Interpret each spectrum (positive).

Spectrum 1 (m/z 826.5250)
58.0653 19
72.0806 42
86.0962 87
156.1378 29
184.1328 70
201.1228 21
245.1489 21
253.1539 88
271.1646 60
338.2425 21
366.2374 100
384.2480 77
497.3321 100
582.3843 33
By mass alone: 156.1378 C9H18NO+, 86.0962 C5H12N+, 72.0806 C4H10N+, 58.0653 C3H8N+. Commonly read as 86.0962 (leucine or isoleucine immonium), though other structures fit. Elutes at 361 s.

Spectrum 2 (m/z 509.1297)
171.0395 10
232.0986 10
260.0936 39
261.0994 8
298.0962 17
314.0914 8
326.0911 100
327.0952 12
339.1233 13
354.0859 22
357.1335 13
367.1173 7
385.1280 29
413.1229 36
By mass alone: 171.0395 C6H7N2O4+. Ranked ion formulas (unconfirmed): C25H25N4O4S2+ (100% of fragment height). Elutes at 305 s.

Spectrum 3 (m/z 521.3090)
85.0645 85 C5H9O+
95.0488 36 C6H7O+
95.0852 45 C7H11+
113.0593 53 C6H9O2+
133.1010 53 C10H13+
265.1578 36 C19H21O+
283.1686 100 C19H23O2+
313.2153 55 C21H29O2+
360.1877 41
425.2663 53 C27H37O4+ (loss of C2H8O4)
443.2775 50 C27H39O5+ (loss of C2H6O3)
461.2890 38 C27H41O6+ (loss of C2H4O2)
485.2867 63
503.2974 52 C29H43O7+ (loss of H2O)
Ion C29H45O8+, likely [M+H]+ of C29H44O8; structure open. (p = 0.74). Elutes at 323 s.

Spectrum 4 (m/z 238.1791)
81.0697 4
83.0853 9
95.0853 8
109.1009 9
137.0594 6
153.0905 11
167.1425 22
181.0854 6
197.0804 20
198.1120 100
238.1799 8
Ion formula probably C14H24NO2+. This scan alone may not settle the call. Some main peaks are unassigned, so the spectrum may be mixed. Elutes at 318 s.

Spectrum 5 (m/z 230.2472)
57.0700 5 C4H9+
62.0601 6 C2H8NO+
69.0697 2 C5H9+
71.0854 3 C5H11+
81.0696 2 C6H9+
83.0854 3 C6H11+
95.0853 2 C7H11+
146.0121 2
164.0224 5
167.1426 3
187.0387 3
212.2367 14 C14H30N+ (loss of H2O)
213.2400 1
230.2472 100 C14H32NO+ precursor
Ion C14H32NO+, likely [M+H]+ of C14H31NO; structure open. (p = 0.72). Elutes at 320 s.

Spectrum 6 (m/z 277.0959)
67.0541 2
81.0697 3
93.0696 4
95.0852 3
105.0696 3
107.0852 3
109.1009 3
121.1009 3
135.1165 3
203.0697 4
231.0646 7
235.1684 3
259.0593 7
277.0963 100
By mass alone: 109.1009 C8H13+, 107.0852 C8H11+, 105.0696 C8H9+, 95.0852 C7H11+, 93.0696 C7H9+, 81.0697 C6H9+, 67.0541 C5H7+. Elutes at 321 s.

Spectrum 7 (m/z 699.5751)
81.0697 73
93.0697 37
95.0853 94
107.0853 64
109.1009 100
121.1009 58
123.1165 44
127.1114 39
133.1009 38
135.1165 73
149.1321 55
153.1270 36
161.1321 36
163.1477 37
Ranked ion formulas (unconfirmed): C41H79O8+ (100% of fragment height). The first would be C41H78O8 as [M+H]+. If C41H79O8+: assigned ions: 163.1477 C12H19+, 161.1321 C12H17+, 153.1270 C10H17O+, 149.1321 C11H17+, 135.1165 C10H15+, 133.1009 C10H13+, 127.1114 C8H15O+, 123.1165 C9H15+, 109.1009 C8H13+, 107.0853 C8H11+, 95.0853 C7H11+, 93.0697 C7H9+, 81.0697 C6H9+. Elutes at 355 s.

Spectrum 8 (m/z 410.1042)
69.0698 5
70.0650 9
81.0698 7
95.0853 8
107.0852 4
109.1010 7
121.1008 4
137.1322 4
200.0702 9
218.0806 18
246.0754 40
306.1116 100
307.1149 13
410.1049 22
Ranked ion formulas (unconfirmed): C22H20NO5S+ (100% of fragment height). The first would be C22H19NO5S as [M+H]+. If C22H20NO5S+: main product ions: 306.1116 C19H16NO3+, 246.0754 C13H12NO4+, 218.0806 C12H12NO3+, 200.0702 C12H10NO2+, 109.1010 C8H13+, 107.0852 C8H11+, 95.0853 C7H11+, 81.0698 C6H9+, 70.0650 C4H8N+, 69.0698 C5H9+. Elutes at 308 s.

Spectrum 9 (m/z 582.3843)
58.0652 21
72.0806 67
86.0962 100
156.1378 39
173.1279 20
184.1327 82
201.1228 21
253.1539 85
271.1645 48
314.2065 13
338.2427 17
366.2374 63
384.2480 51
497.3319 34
Ranked ion formulas (unconfirmed): C29H52N5O7+ (98% of fragment height). The first would be C29H51N5O7 as [M+H]+. If C29H52N5O7+: fragment formulas: 497.3319 C25H45N4O6+, 384.2480 C19H34N3O5+, 366.2374 C19H32N3O4+, 338.2427 C18H32N3O3+, 314.2065 C15H28N3O4+, 271.1645 C13H23N2O4+, 253.1539 C13H21N2O3+, 201.1228 C9H17N2O3+, 184.1327 C10H18NO2+, 173.1279 C8H17N2O2+, 156.1378 C9H18NO+, 86.0962 C5H12N+, 72.0806 C4H10N+, 58.0652 C3H8N+. Elutes at 360 s.

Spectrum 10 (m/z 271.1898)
69.0698 40 C5H9+
83.0853 40 C6H11+
86.0598 40
95.0853 43 C7H11+
109.1009 36 C8H13+
111.0801 33 C7H11O+
123.0801 58 C8H11O+
189.1633 100 C14H21+ (loss of CH6O4)
199.1476 36 C15H19+ (loss of H8O4)
207.1738 38 C14H23O+ (loss of CH2O2 + H2O)
217.1580 36 C15H21O+ (loss of 3 H2O)
235.1685 58 C15H23O2+ (loss of 2 H2O)
240.2314 32
271.1889 71 C15H27O4+ precursor
Ion C15H27O4+, likely [M+H]+ of C15H26O4; structure open. (p = 0.82). Elutes at 313 s.

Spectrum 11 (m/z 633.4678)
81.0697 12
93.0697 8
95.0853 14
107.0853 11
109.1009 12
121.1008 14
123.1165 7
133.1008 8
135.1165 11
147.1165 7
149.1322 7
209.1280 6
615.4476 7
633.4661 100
By mass alone: 149.1322 C11H17+, 147.1165 C11H15+, 135.1165 C10H15+, 133.1008 C10H13+, 123.1165 C9H15+, 109.1009 C8H13+, 107.0853 C8H11+, 95.0853 C7H11+, 93.0697 C7H9+, 81.0697 C6H9+. Elutes at 359 s.

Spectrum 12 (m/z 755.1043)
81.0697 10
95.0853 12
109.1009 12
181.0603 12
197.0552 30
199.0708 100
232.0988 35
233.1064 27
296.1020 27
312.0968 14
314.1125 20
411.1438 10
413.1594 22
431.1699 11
By mass alone: 109.1009 C8H13+, 95.0853 C7H11+, 81.0697 C6H9+. Elutes at 358 s.

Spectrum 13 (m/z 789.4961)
69.0698 73 C5H9+
95.0853 34 C7H11+
97.0646 36 C6H9O+
109.1009 56 C8H13+
121.1009 52
129.0543 41 C6H9O3+
137.0958 24 C9H13O+
147.1164 100 C11H15+
161.1320 35 C12H17+
187.1477 29 C14H19+
229.1944 37 C17H25+
243.1217 29 C12H19O5+
257.1893 33 C18H25O+
261.1324 49 C12H21O6+
Ion formula probably C41H73O14+. (p = 0.59). Elutes at 369 s.

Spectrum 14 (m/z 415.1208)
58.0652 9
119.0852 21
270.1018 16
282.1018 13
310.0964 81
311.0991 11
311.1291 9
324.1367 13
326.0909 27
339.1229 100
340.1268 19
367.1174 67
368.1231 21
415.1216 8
Mass differences fit CH4S to 367.1174. By mass alone: 119.0852 C9H11+, 58.0652 C3H8N+. Ranked ion formulas (unconfirmed): C23H19N4O2S+ (82% of fragment height). Elutes at 327 s.

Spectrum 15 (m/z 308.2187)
67.0542 2 C5H7+
69.0698 2 C5H9+
81.0698 3 C6H9+
93.0696 2 C7H9+
95.0854 3 C7H11+
107.0852 2 C8H11+
109.1011 2 C8H13+
119.0854 1 C9H11+
121.1007 1
193.1217 2
247.0861 1
273.1825 1
291.1947 8
308.2188 100 C16H31NNaO3+ precursor
Ion C16H31NNaO3+, likely [M+Na]+ of C16H31NO3; structure open. This ion alone may not settle the call. (p = 0.81). Elutes at 342 s.

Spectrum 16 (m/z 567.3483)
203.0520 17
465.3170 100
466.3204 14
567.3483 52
Ranked ion formulas (unconfirmed): C35H51O4S+ (100% of fragment height). If C35H51O4S+: assigned ions: 465.3170 C31H45OS+, 203.0520 C12H11OS+. Elutes at 361 s.

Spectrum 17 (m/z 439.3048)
69.0698 8 C5H9+
81.0697 10 C6H9+
95.0853 12 C7H11+
107.0853 8 C8H11+
109.1010 14 C8H13+
121.1008 11
123.1165 9 C9H15+
125.0230 19 C6H5O3+
133.1008 8 C10H13+
144.1015 41
147.1165 10 C11H15+
161.1320 10 C12H17+
235.1322 100 C14H19O3+
236.1357 8
Ion formula probably C25H43O6+. (p = 0.58). Elutes at 328 s.
Possible structures for C25H42O6 [M+H]+ (probability): Herboxidiene, COC(C(C)O)C(C)C1OC1(C)CC(C)C=CC=C(C)C1OC(CC(=O)O)CCC1C, p=0.31; none of these, p=0.69

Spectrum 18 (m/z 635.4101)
72.0806 9 C4H10N+
86.0961 56 C5H12N+
153.1381 5 C9H17N2+
181.1329 67 C10H17N2O+
185.1642 16 C10H21N2O+
209.1277 100 C11H17N2O2+
210.1312 6
213.1590 8 C11H21N2O2+
215.1383 9 C10H19N2O3+
294.2166 5 C16H28N3O2+
322.2112 56 C17H28N3O3+
323.2142 6
393.2846 12
421.2793 21 C22H37N4O4+
Ion C32H55N6O7+, likely [M+H]+ of C32H54N6O7; structure open. (p = 0.87). Elutes at 307 s.

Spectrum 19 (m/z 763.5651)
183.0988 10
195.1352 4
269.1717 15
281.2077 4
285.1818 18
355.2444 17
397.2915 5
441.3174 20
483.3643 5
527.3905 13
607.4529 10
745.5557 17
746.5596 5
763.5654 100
Mass differences fit H2O to 745.5557. Elutes at 350 s.

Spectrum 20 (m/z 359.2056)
69.0335 18 C4H5O+
69.0699 22 C5H9+
93.0698 18 C7H9+
107.0853 50 C8H11+
121.1009 100
135.0801 17 C9H11O+
135.1165 22 C10H15+
149.0961 22 C10H13O+
149.1322 69 C11H17+
159.1166 33 C12H15+
172.9550 15
177.0879 78
177.1271 84 C12H17O+
207.0985 37
Ion C18H31O7+, likely [M+H]+ of C18H30O7; structure open. (p = 0.90). Elutes at 345 s.

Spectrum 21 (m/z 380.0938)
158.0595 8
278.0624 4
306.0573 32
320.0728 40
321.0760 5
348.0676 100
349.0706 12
Mass differences fit CH4O to 348.0676, C2H4O2 to 320.0728. Ranked ion formulas (unconfirmed): C21H18NO4S+ (81% of fragment height). If C21H18NO4S+: main product ions: 348.0676 C20H14NO3S+, 320.0728 C19H14NO2S+, 306.0573 C18H12NO2S+, 278.0624 C17H12NOS+, 158.0595 C10H8NO+. Elutes at 308 s.

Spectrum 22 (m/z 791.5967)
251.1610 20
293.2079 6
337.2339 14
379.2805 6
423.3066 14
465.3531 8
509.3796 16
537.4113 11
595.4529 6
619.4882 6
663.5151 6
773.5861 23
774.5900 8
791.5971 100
Mass differences fit H2O to 773.5861. Elutes at 359 s.

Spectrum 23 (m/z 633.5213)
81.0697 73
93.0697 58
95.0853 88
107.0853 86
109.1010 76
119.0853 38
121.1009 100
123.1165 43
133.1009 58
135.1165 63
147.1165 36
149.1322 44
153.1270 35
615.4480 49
By mass alone: 153.1270 C10H17O+, 149.1322 C11H17+, 147.1165 C11H15+, 135.1165 C10H15+, 133.1009 C10H13+, 123.1165 C9H15+, 119.0853 C9H11+, 109.1010 C8H13+, 107.0853 C8H11+, 95.0853 C7H11+, 93.0697 C7H9+, 81.0697 C6H9+. Ranked ion formulas (unconfirmed): C43H69O3+ (91% of fragment height). Elutes at 358 s.

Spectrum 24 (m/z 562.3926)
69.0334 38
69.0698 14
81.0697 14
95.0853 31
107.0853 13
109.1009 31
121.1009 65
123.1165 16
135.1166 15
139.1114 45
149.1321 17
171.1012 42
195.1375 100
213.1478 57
Ranked ion formulas (unconfirmed): C29H56NO9+ (100% of fragment height). If C29H56NO9+: assigned ions: 213.1478 C12H21O3+, 195.1375 C12H19O2+, 171.1012 C9H15O3+, 149.1321 C11H17+, 139.1114 C9H15O+, 135.1166 C10H15+, 123.1165 C9H15+, 109.1009 C8H13+, 107.0853 C8H11+, 95.0853 C7H11+, 81.0697 C6H9+, 69.0698 C5H9+, 69.0334 C4H5O+. Elutes at 362 s.

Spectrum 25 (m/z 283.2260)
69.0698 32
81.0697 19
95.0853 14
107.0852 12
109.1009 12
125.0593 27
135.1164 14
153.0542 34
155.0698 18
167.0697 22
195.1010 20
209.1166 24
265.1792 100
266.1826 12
Ion formula probably C17H31O3+. Elutes at 313 s.

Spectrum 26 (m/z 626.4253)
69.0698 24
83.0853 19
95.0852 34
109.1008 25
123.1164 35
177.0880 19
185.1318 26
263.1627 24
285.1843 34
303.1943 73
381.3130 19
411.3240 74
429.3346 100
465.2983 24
By mass alone: 123.1164 C9H15+, 109.1008 C8H13+, 95.0852 C7H11+, 83.0853 C6H11+, 69.0698 C5H9+. Elutes at 319 s.

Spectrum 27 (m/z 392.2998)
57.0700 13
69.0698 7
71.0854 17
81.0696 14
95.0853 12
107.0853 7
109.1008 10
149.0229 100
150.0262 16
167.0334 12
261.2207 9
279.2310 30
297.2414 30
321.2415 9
Ion formula C20H42NO6+; adduct and structure open. This scan alone may not settle the call. Elutes at 327 s.

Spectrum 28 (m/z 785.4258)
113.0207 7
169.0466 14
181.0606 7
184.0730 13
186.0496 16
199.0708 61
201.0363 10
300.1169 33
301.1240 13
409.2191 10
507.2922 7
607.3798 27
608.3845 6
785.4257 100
Unassigned. Elutes at 337 s.

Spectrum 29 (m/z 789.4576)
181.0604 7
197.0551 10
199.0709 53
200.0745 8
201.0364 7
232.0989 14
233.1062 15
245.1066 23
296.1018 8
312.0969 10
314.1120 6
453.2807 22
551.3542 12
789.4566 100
No annotation. Elutes at 355 s.

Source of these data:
Organism or sample type: Alternaria
Instrument: Q Exactive
Study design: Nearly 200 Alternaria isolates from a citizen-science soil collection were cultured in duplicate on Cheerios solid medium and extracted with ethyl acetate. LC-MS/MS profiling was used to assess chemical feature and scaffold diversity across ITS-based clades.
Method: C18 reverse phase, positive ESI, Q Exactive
Time: 3 weeks
Extract: ethyl acetate
Material: fungal culture extract
Dataset: Chemical and Genetic Fungal Diversity
